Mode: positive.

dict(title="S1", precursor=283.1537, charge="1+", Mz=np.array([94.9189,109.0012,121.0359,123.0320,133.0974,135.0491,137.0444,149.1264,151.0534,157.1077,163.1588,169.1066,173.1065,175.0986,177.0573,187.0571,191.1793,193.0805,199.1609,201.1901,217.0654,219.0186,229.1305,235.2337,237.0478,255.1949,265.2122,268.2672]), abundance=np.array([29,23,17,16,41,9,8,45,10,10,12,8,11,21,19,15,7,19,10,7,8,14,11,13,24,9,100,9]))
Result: Formula: undetermined. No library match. Retention 43.3 min. Energy setting: 35.

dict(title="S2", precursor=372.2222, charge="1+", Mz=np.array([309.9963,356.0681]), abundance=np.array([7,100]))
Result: Likely siloxane background ion. This scan alone may not settle the call. Retention 42.3 min. Energy setting: 35.

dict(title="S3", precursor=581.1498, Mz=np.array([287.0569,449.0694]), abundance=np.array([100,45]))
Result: Ion formula C26H29O15+; adduct and structure open. The spectrum may be mixed. Retention 43.2 min. Energy setting: 35.

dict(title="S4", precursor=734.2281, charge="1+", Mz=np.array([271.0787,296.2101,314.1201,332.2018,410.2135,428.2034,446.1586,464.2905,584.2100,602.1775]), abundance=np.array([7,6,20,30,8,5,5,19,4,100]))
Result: Formula candidates: C32H41NNaO17+ 0.24. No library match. Retention 43.5 min. Energy setting: 35.

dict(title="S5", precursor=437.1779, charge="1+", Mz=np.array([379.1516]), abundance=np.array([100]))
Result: Formula: undetermined. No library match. Retention 43.6 min. Energy setting: 35.

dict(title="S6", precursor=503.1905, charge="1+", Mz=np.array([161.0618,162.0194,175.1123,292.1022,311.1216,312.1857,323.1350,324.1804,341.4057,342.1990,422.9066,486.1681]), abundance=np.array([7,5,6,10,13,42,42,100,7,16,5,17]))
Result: Formula candidates: C25H29F2N4O3S+ 0.25. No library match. Retention 43.3 min. Energy setting: 35.

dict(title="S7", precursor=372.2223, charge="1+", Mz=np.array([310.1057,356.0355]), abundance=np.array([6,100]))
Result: Likely siloxane background ion. This scan alone may not settle the call. Retention 42.3 min. Energy setting: 35.

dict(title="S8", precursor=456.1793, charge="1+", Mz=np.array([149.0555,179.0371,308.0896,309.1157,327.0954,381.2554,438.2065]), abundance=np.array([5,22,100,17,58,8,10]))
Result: Formula: undetermined. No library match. Retention 43.1 min. Energy setting: 35.

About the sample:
Listed for the study as a whole: Petroselinum crispum, blank sample
Instrument: LTQ-FT (Thermo Fisher Scientific)
This injection: cultivar: Paramount; organism: Petroselinum crispum; tissue: shoot; treatment: greenhouse grown
Study: LC-MS analysis of parsley
